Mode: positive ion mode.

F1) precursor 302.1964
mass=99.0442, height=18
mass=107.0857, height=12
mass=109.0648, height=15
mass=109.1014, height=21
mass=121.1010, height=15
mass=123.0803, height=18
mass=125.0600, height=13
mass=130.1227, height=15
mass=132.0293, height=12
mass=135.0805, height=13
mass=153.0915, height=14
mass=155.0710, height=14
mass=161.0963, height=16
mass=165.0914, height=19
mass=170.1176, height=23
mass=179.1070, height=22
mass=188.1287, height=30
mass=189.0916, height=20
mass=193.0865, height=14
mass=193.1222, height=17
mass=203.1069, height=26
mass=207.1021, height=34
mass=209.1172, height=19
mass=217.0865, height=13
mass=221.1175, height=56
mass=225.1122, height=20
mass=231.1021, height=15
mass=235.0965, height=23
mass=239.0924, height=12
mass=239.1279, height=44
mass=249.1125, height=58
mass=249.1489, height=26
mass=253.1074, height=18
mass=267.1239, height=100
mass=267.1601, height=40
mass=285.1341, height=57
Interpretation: Ion formula C15H28NO5+; adduct and structure open. Observed at 5.3 min.
Peak assignments: 99.0442 = C5H7O2+ | 107.0857 = C8H11+ | 109.0648 = C7H9O+ | 109.1014 = C8H13+ | 123.0803 = C8H11O+ | 125.0600 = C7H9O2+ | 135.0805 = C9H11O+ | 153.0915 = C9H13O2+ | 155.0710 = C8H11O3+ | 161.0963 = C11H13O+ | 165.0914 = C10H13O2+ | 170.1176 = C9H16NO2+ | 188.1287 = C9H18NO3+ | 189.0916 = C12H13O2+ | 193.1222 = C12H17O2+ | 203.1069 = C13H15O2+ loss of C2H13NO3 | 207.1021 = C12H15O3+ loss of C3H13NO2 | 209.1172 = C12H17O3+ loss of C3H11NO2 | 221.1175 = C13H17O3+ loss of C2H11NO2 | 225.1122 = C12H17O4+ loss of C3H11NO | 239.1279 = C13H19O4+ loss of C2H9NO | 249.1489 = C15H21O3+ loss of 2 H2O + NH3 | 267.1601 = C15H23O4+ loss of H2O + NH3

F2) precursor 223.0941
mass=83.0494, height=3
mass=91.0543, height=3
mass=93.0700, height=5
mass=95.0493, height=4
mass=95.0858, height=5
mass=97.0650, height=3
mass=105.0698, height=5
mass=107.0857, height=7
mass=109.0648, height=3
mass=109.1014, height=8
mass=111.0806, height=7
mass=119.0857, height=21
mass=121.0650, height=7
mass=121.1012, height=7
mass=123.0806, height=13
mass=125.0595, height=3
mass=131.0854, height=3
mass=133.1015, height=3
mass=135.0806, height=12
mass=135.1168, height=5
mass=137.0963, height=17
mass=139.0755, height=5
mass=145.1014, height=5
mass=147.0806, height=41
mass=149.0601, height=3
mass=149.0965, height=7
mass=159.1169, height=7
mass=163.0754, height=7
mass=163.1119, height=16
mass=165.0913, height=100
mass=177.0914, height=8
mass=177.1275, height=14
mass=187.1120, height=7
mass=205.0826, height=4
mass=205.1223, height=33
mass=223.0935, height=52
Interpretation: C10H16NaO4+; most likely C10H16O4 as [M+Na]+. No structure assigned. This scan alone may not settle the call. Observed at 5.3 min.
Peak assignments: 93.0700 = C7H9+ | 95.0493 = C6H7O+ | 95.0858 = C7H11+ | 105.0698 = C8H9+ | 107.0857 = C8H11+ | 109.1014 = C8H13+ | 111.0806 = C7H11O+ | 119.0857 = C9H11+ | 121.0650 = C8H9O+ | 123.0806 = C8H11O+ | 135.0806 = C9H11O+ loss of CH5NaO3 | 137.0963 = C9H13O+ loss of CH3NaO3 | 139.0755 = C8H11O2+ loss of C2H5NaO2 | 147.0806 = C10H11O+ loss of H5NaO3 | 149.0965 = C10H13O+ loss of H3NaO3 | 163.0754 = C10H11O2+ loss of H5NaO2 | 165.0913 = C10H13O2+ loss of H3NaO2 | 223.0935 = C10H16NaO4+ (precursor)

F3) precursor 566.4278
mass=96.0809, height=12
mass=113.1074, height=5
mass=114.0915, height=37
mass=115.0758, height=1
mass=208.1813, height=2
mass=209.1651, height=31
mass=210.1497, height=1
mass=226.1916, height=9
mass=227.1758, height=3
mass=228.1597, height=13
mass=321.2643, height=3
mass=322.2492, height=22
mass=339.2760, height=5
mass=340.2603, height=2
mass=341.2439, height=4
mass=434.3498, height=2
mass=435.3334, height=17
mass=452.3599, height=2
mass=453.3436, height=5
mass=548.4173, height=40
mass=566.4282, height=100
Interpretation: Tentatively O=C1CCCCCNC(=O)CCCCCNC(=O)CCCCCNC(=O)CCCCCNC(=O)CCCCCN1 (C30H55N5O5, [M+H]+). Observed at 5.1 min.
Peak assignments: 96.0809 = C6H10N+ | 113.1074 = C6H13N2+ | 114.0915 = C6H12NO+ | 208.1813 = C12H22N3+ | 209.1651 = C12H21N2O+ | 226.1916 = C12H24N3O+ | 227.1758 = C12H23N2O2+ | 228.1597 = C12H22NO3+ | 322.2492 = C18H32N3O2+ | 339.2760 = C18H35N4O2+ | 340.2603 = C18H34N3O3+ | 341.2439 = C18H33N2O4+ | 435.3334 = C24H43N4O3+ | 452.3599 = C24H46N5O3+ | 453.3436 = C24H45N4O4+ | 548.4173 = C30H54N5O4+ loss of H2O | 566.4282 = C30H56N5O5+ (precursor)
Structure candidates for C30H55N5O5 [M+H]+, most likely first: O=C1CCCCCNC(=O)CCCCCNC(=O)CCCCCNC(=O)CCCCCNC(=O)CCCCCN1 58% | not listed 42%

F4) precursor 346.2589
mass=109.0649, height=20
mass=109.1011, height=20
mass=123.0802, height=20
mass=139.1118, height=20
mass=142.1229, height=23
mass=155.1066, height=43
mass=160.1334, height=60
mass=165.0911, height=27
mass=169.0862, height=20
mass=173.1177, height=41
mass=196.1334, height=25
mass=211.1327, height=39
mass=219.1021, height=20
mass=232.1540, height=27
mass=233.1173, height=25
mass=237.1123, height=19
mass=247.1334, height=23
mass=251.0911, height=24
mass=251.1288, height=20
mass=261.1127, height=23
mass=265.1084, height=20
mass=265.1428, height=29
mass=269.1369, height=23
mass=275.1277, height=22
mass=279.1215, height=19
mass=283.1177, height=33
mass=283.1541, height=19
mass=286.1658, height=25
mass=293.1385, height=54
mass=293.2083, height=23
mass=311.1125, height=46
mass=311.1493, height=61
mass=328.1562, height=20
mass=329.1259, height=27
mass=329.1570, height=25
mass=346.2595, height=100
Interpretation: Ion formula C18H36NO5+; adduct and structure open. This scan alone may not settle the call. Some main peaks are unassigned, so the spectrum may be mixed. Observed at 5.6 min.

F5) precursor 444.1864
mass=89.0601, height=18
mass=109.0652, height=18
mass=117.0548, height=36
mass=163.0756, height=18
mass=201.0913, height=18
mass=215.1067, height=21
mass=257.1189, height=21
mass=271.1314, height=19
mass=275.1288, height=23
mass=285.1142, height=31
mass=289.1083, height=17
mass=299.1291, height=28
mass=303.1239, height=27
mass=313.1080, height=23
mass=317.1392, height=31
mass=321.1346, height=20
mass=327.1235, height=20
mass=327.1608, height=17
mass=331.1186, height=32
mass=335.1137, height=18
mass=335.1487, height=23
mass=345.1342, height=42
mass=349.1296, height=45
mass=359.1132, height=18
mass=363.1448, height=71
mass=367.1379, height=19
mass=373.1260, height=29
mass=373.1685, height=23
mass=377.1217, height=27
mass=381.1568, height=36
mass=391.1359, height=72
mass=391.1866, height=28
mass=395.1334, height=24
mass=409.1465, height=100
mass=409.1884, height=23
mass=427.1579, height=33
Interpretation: C20H30NO10+; most likely C20H26O10 as [M+NH4]+. No structure assigned. Observed at 5.4 min.
Peak assignments: 89.0601 = C4H9O2+ | 109.0652 = C7H9O+ | 117.0548 = C5H9O3+ | 163.0756 = C10H11O2+ | 201.0913 = C13H13O2+ | 215.1067 = C14H15O2+ | 275.1288 = C16H19O4+ | 299.1291 = C18H19O4+ | 303.1239 = C17H19O5+ | 313.1080 = C18H17O5+ | 317.1392 = C18H21O5+ | 321.1346 = C17H21O6+ | 327.1235 = C19H19O5+ | 331.1186 = C18H19O6+ | 335.1137 = C17H19O7+ | 335.1487 = C18H23O6+ | 345.1342 = C19H21O6+ loss of CH9NO4 | 349.1296 = C18H21O7+ loss of C2H9NO3 | 359.1132 = C19H19O7+ loss of CH11NO3 | 363.1448 = C19H23O7+ loss of CH7NO3 | 395.1334 = C19H23O9+ loss of CH7NO

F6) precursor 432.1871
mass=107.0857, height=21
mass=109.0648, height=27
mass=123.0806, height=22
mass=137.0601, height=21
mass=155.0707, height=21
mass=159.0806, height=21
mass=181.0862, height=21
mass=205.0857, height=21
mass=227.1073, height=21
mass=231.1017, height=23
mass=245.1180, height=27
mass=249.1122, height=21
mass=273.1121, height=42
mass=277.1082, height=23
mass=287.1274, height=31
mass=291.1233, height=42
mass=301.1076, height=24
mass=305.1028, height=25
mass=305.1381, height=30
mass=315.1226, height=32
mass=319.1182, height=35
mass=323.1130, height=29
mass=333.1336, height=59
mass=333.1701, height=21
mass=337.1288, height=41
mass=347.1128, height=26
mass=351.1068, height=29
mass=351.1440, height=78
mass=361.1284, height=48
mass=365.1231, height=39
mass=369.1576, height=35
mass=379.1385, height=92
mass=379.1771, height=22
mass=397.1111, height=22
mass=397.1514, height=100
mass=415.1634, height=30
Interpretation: C19H30NO10+; most likely C19H26O10 as [M+NH4]+. No structure assigned. Observed at 5.1 min.
Peak assignments: 107.0857 = C8H11+ | 109.0648 = C7H9O+ | 123.0806 = C8H11O+ | 137.0601 = C8H9O2+ | 155.0707 = C8H11O3+ | 159.0806 = C11H11O+ | 181.0862 = C10H13O3+ | 205.0857 = C12H13O3+ | 227.1073 = C15H15O2+ | 231.1017 = C14H15O3+ | 249.1122 = C14H17O4+ | 273.1121 = C16H17O4+ | 287.1274 = C17H19O4+ | 291.1233 = C16H19O5+ | 301.1076 = C17H17O5+ | 305.1028 = C16H17O6+ | 305.1381 = C17H21O5+ | 315.1226 = C18H19O5+ | 319.1182 = C17H19O6+ | 323.1130 = C16H19O7+ | 333.1336 = C18H21O6+ loss of CH9NO4 | 337.1288 = C17H21O7+ loss of C2H9NO3 | 347.1128 = C18H19O7+ loss of CH11NO3 | 351.1068 = C17H19O8+ loss of C2H11NO2 | 351.1440 = C18H23O7+ loss of CH7NO3 | 361.1284 = C19H21O7+ loss of H9NO3 | 365.1231 = C18H21O8+ loss of CH9NO2 | 379.1385 = C19H23O8+ loss of 2 H2O + NH3

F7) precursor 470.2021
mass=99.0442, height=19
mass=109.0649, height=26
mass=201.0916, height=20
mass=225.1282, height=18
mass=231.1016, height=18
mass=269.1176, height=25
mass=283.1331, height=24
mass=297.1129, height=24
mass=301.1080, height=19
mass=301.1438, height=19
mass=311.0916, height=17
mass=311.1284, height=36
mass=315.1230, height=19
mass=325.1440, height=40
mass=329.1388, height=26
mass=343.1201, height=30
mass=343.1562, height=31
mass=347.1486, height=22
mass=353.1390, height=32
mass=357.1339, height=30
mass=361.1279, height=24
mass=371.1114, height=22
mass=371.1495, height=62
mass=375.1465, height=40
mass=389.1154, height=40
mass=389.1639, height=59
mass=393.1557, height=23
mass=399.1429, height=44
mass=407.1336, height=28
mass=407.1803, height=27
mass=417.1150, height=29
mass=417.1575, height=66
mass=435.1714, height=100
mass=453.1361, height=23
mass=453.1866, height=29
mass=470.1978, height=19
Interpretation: Ion formula C22H32NO10+; adduct and structure open. Observed at 5.1 min.

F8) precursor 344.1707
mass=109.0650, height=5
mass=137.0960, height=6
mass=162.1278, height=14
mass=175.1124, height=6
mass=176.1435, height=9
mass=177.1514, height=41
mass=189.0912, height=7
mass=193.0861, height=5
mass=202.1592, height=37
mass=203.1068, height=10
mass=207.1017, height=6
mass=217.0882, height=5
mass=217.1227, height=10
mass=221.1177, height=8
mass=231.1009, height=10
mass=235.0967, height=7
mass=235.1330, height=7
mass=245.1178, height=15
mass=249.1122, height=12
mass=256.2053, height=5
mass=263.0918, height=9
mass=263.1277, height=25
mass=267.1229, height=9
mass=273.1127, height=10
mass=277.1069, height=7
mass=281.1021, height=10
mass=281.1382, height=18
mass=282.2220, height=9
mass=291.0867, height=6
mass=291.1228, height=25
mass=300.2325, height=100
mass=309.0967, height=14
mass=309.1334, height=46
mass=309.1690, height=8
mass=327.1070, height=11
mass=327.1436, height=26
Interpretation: Ion formula C16H26NO7+; adduct and structure open. Observed at 5.2 min.
Peak assignments: 109.0650 = C7H9O+ | 137.0960 = C9H13O+ | 162.1278 = C11H16N+ | 175.1124 = C12H15O+ | 176.1435 = C12H18N+ | 177.1514 = C12H19N+• | 189.0912 = C12H13O2+ | 193.0861 = C11H13O3+ | 202.1592 = C14H20N+ | 203.1068 = C13H15O2+ | 207.1017 = C12H15O3+ | 217.1227 = C14H17O2+ | 221.1177 = C13H17O3+ | 231.1009 = C14H15O3+ | 235.0967 = C13H15O4+ | 235.1330 = C14H19O3+ | 245.1178 = C15H17O3+ loss of CH9NO4 | 249.1122 = C14H17O4+ loss of C2H9NO3 | 263.0918 = C14H15O5+ loss of C2H11NO2 | 263.1277 = C15H19O4+ loss of CH7NO3 | 267.1229 = C14H19O5+ loss of C2H7NO2 | 273.1127 = C16H17O4+ loss of H9NO3 | 277.1069 = C15H17O5+ loss of CH9NO2 | 281.1021 = C14H17O6+ loss of C2H9NO | 281.1382 = C15H21O5+ loss of CH5NO2 | 291.1228 = C16H19O5+ loss of 2 H2O + NH3 | 309.1334 = C16H21O6+ loss of H2O + NH3 | 327.1436 = C16H23O7+ loss of NH3

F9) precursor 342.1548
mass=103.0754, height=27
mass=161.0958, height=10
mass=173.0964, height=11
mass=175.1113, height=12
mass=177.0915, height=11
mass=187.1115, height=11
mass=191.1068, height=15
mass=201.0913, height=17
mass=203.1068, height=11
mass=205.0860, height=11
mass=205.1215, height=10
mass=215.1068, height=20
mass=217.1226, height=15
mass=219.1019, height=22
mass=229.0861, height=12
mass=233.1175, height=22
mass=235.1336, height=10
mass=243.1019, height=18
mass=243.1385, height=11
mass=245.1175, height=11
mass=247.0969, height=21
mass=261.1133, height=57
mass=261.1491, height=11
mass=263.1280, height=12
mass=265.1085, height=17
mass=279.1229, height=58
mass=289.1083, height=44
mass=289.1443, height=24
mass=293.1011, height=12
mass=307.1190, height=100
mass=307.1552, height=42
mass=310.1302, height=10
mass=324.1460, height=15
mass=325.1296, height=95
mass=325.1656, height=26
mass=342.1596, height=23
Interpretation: C16H24NO7+; most likely C16H20O7 as [M+NH4]+. No structure assigned. Observed at 5.1 min.
Peak assignments: 103.0754 = C5H11O2+ | 161.0958 = C11H13O+ | 173.0964 = C12H13O+ | 175.1113 = C12H15O+ | 177.0915 = C11H13O2+ | 187.1115 = C13H15O+ | 191.1068 = C12H15O2+ | 201.0913 = C13H13O2+ | 203.1068 = C13H15O2+ | 205.0860 = C12H13O3+ | 215.1068 = C14H15O2+ | 217.1226 = C14H17O2+ | 219.1019 = C13H15O3+ | 229.0861 = C14H13O3+ | 233.1175 = C14H17O3+ | 235.1336 = C14H19O3+ | 243.1019 = C15H15O3+ loss of CH9NO4 | 245.1175 = C15H17O3+ loss of CH7NO4 | 247.0969 = C14H15O4+ loss of C2H9NO3 | 261.1133 = C15H17O4+ loss of CH7NO3 | 263.1280 = C15H19O4+ loss of CH5NO3 | 279.1229 = C15H19O5+ loss of CH5NO2 | 289.1083 = C16H17O5+ loss of 2 H2O + NH3

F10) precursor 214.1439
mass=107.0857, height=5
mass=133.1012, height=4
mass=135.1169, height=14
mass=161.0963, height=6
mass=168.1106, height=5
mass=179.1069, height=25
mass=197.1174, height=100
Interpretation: [M+NH4]+ of C11H16O3, probably Loliolide, CC1(C)CC(O)CC2(C)OC(=O)C=C12. Observed at 5.3 min.
Peak assignments: 107.0857 = C8H11+ | 133.1012 = C10H13+ loss of CH7NO3 | 135.1169 = C10H15+ loss of CH5NO3 | 161.0963 = C11H13O+ loss of 2 H2O + NH3 | 179.1069 = C11H15O2+ loss of H2O + NH3 | 197.1174 = C11H17O3+ loss of NH3
Structure candidates for C11H16O3 [M+NH4]+, most likely first: Loliolide, CC1(C)CC(O)CC2(C)OC(=O)C=C12 77% | 8-hydroxy-5,5-dimethyl-4-oxatricyclo[5.2.1.02,6]decan-3-one, CC1(C)OC(=O)C2C3CC(O)C(C3)C21 7% | not listed 16%

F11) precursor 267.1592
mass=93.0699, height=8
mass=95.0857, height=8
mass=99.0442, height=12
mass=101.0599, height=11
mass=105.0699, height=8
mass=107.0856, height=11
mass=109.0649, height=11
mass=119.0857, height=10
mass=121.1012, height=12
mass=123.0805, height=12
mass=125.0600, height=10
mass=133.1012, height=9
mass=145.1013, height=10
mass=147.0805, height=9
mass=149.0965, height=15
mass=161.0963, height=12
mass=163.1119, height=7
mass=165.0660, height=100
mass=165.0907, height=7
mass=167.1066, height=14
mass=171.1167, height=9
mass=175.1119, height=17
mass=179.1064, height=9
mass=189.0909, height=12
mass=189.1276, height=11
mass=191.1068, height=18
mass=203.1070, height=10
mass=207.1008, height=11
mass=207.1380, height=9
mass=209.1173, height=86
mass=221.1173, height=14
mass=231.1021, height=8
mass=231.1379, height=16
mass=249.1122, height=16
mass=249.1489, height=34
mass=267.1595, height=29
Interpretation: C15H23O4+; most likely C15H22O4 as [M+H]+. No structure assigned. Observed at 5.4 min.
Peak assignments: 93.0699 = C7H9+ | 95.0857 = C7H11+ | 99.0442 = C5H7O2+ | 101.0599 = C5H9O2+ | 105.0699 = C8H9+ | 107.0856 = C8H11+ | 109.0649 = C7H9O+ | 119.0857 = C9H11+ | 123.0805 = C8H11O+ | 125.0600 = C7H9O2+ | 133.1012 = C10H13+ | 145.1013 = C11H13+ | 147.0805 = C10H11O+ | 149.0965 = C10H13O+ | 161.0963 = C11H13O+ | 163.1119 = C11H15O+ | 165.0907 = C10H13O2+ | 167.1066 = C10H15O2+ | 171.1167 = C13H15+ loss of C2H8O4 | 175.1119 = C12H15O+ loss of C3H8O3 | 179.1064 = C11H15O2+ loss of C4H8O2 | 189.0909 = C12H13O2+ loss of C3H10O2 | 189.1276 = C13H17O+ loss of C2H6O3 | 191.1068 = C12H15O2+ loss of C3H8O2 | 203.1070 = C13H15O2+ loss of C2H8O2 | 207.1380 = C13H19O2+ loss of C2H4O2 | 209.1173 = C12H17O3+ loss of C3H6O | 221.1173 = C13H17O3+ loss of C2H6O | 231.1379 = C15H19O2+ loss of 2 H2O | 249.1489 = C15H21O3+ loss of H2O | 267.1595 = C15H23O4+ (precursor)
Structure candidates for C15H22O4 [M+H]+, most likely first: CC1=COC2OC3(C)CCC4C(C)CCC1C24OO3 20% | not listed 80%

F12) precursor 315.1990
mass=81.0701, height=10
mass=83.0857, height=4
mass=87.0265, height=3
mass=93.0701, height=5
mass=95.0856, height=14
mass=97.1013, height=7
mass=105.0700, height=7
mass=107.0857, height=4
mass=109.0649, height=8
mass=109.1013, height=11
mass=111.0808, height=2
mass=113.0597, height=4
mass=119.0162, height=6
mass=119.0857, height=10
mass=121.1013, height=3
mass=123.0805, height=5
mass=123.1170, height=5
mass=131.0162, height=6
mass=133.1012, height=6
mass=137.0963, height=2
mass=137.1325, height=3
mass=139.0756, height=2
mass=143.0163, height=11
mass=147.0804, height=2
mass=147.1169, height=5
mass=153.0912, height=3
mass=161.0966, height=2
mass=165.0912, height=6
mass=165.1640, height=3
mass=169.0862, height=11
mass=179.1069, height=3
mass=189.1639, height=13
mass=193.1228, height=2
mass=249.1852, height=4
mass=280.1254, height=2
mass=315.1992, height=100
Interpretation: Tentative formulas, best first: C17H31O3S+, score 0.56. If C17H31O3S+: fragment formulas: 249.1852 C16H25O2+, 193.1228 C12H17O2+, 189.1639 C14H21+, 179.1069 C11H15O2+, 169.0862 C9H13O3+, 165.1640 C12H21+, 165.0912 C10H13O2+, 161.0966 C11H13O+, 153.0912 C9H13O2+, 147.1169 C11H15+, 147.0804 C10H11O+, 143.0163 C6H7O2S+, 139.0756 C8H11O2+, 137.1325 C10H17+, 137.0963 C9H13O+, 133.1012 C10H13+, 131.0162 C5H7O2S+, 123.1170 C9H15+, 123.0805 C8H11O+, 119.0857 C9H11+, 119.0162 C4H7O2S+, 113.0597 C6H9O2+, 111.0808 C7H11O+, 109.1013 C8H13+, 109.0649 C7H9O+, 107.0857 C8H11+, 105.0700 C8H9+, 97.1013 C7H13+, 95.0856 C7H11+, 93.0701 C7H9+, 87.0265 C4H7S+, 83.0857 C6H11+, 81.0701 C6H9+. Observed at 5.4 min.

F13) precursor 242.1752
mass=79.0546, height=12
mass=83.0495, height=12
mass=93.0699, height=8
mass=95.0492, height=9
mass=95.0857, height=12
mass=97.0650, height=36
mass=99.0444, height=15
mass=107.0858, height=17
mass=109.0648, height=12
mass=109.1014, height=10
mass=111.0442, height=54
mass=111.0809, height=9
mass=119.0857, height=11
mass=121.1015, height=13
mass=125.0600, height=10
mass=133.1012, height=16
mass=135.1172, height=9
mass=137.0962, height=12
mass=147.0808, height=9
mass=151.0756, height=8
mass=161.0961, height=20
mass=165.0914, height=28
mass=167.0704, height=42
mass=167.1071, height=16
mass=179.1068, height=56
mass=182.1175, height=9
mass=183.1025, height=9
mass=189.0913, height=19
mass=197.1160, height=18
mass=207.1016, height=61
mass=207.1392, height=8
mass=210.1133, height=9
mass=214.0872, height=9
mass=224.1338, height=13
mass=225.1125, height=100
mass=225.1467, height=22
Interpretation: C13H24NO3+; most likely C13H20O3 as [M+NH4]+. No structure assigned. Observed at 5.3 min.
Peak assignments: 79.0546 = C6H7+ | 83.0495 = C5H7O+ | 93.0699 = C7H9+ | 95.0492 = C6H7O+ | 95.0857 = C7H11+ | 97.0650 = C6H9O+ | 99.0444 = C5H7O2+ | 107.0858 = C8H11+ | 109.0648 = C7H9O+ | 109.1014 = C8H13+ | 111.0442 = C6H7O2+ | 111.0809 = C7H11O+ | 119.0857 = C9H11+ | 125.0600 = C7H9O2+ | 133.1012 = C10H13+ | 135.1172 = C10H15+ | 137.0962 = C9H13O+ | 147.0808 = C10H11O+ loss of C3H13NO2 | 161.0961 = C11H13O+ loss of C2H11NO2 | 165.0914 = C10H13O2+ loss of C3H11NO | 167.1071 = C10H15O2+ loss of C3H9NO | 179.1068 = C11H15O2+ loss of C2H9NO | 182.1175 = C10H16NO2+ loss of C3H8O | 183.1025 = C10H15O3+ loss of C3H9N

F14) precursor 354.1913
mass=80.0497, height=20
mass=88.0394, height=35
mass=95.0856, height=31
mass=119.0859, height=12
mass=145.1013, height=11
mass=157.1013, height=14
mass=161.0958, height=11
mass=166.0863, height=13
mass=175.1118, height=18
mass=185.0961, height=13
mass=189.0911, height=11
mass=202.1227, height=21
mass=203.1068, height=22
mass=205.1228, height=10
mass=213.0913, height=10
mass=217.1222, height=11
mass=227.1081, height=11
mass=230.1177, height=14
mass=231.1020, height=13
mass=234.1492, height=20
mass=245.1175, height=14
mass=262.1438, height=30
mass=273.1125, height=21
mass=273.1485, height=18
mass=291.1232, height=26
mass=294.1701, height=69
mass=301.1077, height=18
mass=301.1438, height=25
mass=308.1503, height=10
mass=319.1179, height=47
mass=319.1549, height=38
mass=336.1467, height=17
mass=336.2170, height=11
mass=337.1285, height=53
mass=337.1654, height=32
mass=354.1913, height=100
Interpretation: C18H28NO6+; most likely C18H27NO6 as [M+H]+. No structure assigned. Class: Carboxylic acids and derivatives. Observed at 5.2 min.
Peak assignments: 80.0497 = C5H6N+ | 88.0394 = C3H6NO2+ | 95.0856 = C7H11+ | 119.0859 = C9H11+ | 145.1013 = C11H13+ | 157.1013 = C12H13+ | 161.0958 = C11H13O+ | 166.0863 = C9H12NO2+ | 175.1118 = C12H15O+ | 185.0961 = C13H13O+ | 189.0911 = C12H13O2+ | 202.1227 = C13H16NO+ | 203.1068 = C13H15O2+ | 205.1228 = C13H17O2+ | 217.1222 = C14H17O2+ | 234.1492 = C14H20NO2+ | 245.1175 = C15H17O3+ | 262.1438 = C15H20NO3+ loss of C3H8O3 | 273.1125 = C16H17O4+ loss of C2H11NO2 | 273.1485 = C17H21O3+ loss of CH7NO3 | 291.1232 = C16H19O5+ loss of C2H9NO | 294.1701 = C16H24NO4+ loss of C2H4O2 | 301.1438 = C18H21O4+ loss of 2 H2O + NH3 | 308.1503 = C16H22NO5+ loss of C2H6O | 319.1549 = C18H23O5+ loss of H2O + NH3 | 337.1654 = C18H25O6+ loss of NH3 | 354.1913 = C18H28NO6+ (precursor)
Structure candidates for C18H27NO6 [M+H]+, most likely first: COC(=O)CC1C(C(C)=CC=CC(C)C(=O)OC)CNC1C(=O)OC (in silico) 20% | not listed 80%

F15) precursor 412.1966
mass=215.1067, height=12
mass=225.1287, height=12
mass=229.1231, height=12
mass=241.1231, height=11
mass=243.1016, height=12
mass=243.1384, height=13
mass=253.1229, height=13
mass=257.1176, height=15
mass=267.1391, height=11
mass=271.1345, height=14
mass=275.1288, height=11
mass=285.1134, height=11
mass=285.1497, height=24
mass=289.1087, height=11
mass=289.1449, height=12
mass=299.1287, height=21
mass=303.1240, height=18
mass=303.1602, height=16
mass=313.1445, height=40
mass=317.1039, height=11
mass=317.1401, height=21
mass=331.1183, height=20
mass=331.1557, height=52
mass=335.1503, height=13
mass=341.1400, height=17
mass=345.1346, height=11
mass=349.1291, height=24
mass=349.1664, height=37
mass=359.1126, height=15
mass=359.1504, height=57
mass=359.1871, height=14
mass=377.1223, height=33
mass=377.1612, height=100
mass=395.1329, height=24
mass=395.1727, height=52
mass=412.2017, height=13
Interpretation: C20H30NO8+; most likely C20H26O8 as [M+NH4]+. No structure assigned. Observed at 5.5 min.

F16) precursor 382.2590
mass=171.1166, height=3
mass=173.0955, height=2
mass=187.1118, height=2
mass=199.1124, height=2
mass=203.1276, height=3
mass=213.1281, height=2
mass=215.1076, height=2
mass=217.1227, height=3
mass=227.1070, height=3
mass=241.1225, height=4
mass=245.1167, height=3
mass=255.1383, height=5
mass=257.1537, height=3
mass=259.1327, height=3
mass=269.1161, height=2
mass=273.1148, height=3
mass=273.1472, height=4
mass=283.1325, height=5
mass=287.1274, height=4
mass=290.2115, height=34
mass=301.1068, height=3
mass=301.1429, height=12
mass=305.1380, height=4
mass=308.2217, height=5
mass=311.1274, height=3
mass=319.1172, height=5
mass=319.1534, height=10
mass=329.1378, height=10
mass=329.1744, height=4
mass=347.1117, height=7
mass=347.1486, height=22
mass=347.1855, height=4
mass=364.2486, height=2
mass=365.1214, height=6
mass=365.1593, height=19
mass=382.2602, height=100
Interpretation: C21H36NO5+; most likely C21H35NO5 as [M+H]+. No structure assigned. Observed at 5.6 min.

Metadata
Source given for the study: environmental samples
Sample metadata: method: laboratory 1; extract: PPL solid-phase extraction; material: algae extract 45% in marine DOM
Project: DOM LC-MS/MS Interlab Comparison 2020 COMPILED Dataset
